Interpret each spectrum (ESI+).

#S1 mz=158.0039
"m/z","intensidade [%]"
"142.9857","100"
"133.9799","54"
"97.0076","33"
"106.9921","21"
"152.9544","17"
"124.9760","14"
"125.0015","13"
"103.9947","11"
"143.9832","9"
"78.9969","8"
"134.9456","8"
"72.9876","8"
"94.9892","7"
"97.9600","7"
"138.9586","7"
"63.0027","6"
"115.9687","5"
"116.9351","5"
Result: Reads as inorganic or metal-containing ion. (p = 0.80). Eluted at 170 s.

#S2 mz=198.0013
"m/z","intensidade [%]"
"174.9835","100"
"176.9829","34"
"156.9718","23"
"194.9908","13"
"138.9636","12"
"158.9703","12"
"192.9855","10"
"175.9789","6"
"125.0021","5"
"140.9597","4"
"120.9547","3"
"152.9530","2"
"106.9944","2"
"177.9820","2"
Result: Reads as inorganic or metal-containing ion. (p = 0.80). Eluted at 180 s.

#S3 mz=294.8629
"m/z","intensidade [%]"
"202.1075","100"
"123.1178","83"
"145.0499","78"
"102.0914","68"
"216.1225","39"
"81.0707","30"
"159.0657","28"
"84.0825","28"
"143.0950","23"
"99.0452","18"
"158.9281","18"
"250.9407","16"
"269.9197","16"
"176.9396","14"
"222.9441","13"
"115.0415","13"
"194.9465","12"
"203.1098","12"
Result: No confident match or formula. Eluted at 186 s.

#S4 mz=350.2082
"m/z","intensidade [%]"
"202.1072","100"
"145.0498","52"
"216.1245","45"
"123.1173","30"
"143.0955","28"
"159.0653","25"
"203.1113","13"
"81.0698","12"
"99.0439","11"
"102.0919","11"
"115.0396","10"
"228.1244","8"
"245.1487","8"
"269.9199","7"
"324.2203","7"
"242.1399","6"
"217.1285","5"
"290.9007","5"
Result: Likely formula C18H27N3O4 ([M+H]+, ion C18H28N3O4+). A better scan would help confirm this. (p = 0.71). Eluted at 189 s.
Fragment ions: 81.0698 = C6H9+; 99.0439 = C5H7O2+; 102.0919 = C5H12NO+; 115.0396 = C5H7O3+; 123.1173 = C9H15+; 145.0498 = C6H9O4+; 159.0653 = C7H11O4+; 202.1072 = C9H16NO4+; 216.1245 = C10H18NO4+; 228.1244 = C11H18NO4+; 242.1399 = C12H20NO4+; 245.1487 = C11H21N2O4+
Ranked candidates for C18H27N3O4 [M+H]+: Leu-Ala-Phe, CC(C)CC(N)C(=O)NC(C)C(=O)NC(Cc1ccccc1)C(=O)O (0.06); Phe-Ala-Ile, CCC(C)C(NC(=O)C(C)NC(=O)C(N)Cc1ccccc1)C(=O)O (0.06); Phe-Ile-Ala, CCC(C)C(NC(=O)C(N)Cc1ccccc1)C(=O)NC(C)C(=O)O (0.04); Ala-Phe-Leu, CC(C)CC(NC(=O)C(Cc1ccccc1)NC(=O)C(C)N)C(=O)O (0.04); Phe-Leu-Ala, CC(C)CC(NC(=O)C(N)Cc1ccccc1)C(=O)NC(C)C(=O)O (0.04); not listed (0.76)

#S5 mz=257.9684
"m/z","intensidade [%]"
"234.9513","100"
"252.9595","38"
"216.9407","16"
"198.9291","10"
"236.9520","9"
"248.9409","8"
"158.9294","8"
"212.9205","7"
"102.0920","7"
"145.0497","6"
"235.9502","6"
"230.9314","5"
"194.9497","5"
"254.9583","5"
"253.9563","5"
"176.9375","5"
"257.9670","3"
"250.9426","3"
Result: Reads as inorganic or metal-containing ion. (p = 0.80). Eluted at 164 s.

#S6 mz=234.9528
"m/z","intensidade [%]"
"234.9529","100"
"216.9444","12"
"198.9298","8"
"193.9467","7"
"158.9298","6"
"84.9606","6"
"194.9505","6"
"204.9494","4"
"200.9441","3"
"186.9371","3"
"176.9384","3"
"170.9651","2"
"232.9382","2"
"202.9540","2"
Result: Reads as inorganic or metal-containing ion. (p = 0.80). Eluted at 193 s.

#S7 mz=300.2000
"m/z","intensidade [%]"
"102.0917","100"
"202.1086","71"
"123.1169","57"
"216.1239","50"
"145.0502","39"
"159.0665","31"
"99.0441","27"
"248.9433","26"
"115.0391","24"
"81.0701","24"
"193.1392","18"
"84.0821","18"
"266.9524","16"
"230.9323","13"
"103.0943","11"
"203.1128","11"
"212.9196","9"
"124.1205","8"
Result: Probably not a sample metabolite as such: magnesium adduct ion, MgC12H31NO4Na+. (p = 0.56). Eluted at 178 s.

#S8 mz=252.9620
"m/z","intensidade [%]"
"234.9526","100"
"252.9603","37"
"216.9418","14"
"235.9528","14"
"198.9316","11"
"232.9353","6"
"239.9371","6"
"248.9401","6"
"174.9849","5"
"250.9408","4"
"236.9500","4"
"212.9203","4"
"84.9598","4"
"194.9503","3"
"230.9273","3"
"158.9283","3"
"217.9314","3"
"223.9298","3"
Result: Reads as inorganic or metal-containing ion. (p = 0.80). Eluted at 196 s.

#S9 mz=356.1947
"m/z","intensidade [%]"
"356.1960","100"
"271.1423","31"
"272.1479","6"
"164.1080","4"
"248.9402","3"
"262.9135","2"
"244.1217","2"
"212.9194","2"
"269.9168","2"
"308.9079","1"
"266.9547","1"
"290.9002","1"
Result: Likely formula C18H27N3O3 ([M+Na]+, ion C18H27N3NaO3+). This ion alone may not settle the call. (p = 0.85). Eluted at 177 s.
Fragment ions: 164.1080 = C10H14NO+; 271.1423 = C14H20N2NaO2+ (loss of C4H7NO); 356.1960 = C18H27N3NaO3+ (precursor)

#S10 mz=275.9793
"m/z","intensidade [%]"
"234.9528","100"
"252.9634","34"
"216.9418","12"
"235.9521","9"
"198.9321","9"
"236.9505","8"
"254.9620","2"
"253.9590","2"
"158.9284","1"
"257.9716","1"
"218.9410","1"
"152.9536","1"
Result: Reads as inorganic or metal-containing ion. (p = 0.80). Eluted at 170 s.

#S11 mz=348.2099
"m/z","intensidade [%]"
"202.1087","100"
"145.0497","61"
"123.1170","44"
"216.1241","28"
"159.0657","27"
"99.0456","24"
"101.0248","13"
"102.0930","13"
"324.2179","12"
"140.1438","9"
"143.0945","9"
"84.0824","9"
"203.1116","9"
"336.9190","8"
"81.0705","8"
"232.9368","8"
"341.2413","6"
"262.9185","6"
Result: No annotation. Eluted at 192 s.

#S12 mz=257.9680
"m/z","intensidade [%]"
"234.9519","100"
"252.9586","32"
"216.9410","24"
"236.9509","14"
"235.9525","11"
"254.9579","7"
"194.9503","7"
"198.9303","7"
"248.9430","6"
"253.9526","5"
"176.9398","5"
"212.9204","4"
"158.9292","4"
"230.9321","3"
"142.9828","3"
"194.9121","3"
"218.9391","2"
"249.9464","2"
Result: Reads as inorganic or metal-containing ion. (p = 0.80). Eluted at 193 s.

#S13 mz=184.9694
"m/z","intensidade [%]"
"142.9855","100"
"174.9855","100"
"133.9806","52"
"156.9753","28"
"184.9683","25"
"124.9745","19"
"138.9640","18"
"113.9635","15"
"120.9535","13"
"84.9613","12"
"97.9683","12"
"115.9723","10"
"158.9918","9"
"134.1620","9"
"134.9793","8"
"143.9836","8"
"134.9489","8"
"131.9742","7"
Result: Reads as inorganic or metal-containing ion. (p = 0.80). Eluted at 170 s.

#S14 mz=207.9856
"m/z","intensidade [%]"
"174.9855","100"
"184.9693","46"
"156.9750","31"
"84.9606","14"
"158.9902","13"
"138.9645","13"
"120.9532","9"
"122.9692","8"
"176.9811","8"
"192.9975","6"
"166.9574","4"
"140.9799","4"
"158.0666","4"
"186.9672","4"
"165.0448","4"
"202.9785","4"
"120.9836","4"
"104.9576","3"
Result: Reads as inorganic or metal-containing ion. (p = 0.80). Eluted at 196 s.

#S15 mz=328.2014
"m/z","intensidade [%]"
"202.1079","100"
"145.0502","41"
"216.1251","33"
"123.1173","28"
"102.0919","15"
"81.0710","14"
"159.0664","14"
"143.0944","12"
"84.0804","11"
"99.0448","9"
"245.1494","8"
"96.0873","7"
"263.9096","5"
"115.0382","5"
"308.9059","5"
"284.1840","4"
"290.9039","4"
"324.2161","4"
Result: Unassigned. Eluted at 195 s.

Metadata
Sample origin: Mus musculus
Acquired on: impact
Preparation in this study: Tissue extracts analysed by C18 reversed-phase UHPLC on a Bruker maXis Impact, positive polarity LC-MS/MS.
Method: C18 RP-UHPLC positive maXis Impact
Material: uterus
Treatment: Trichomonas colonization
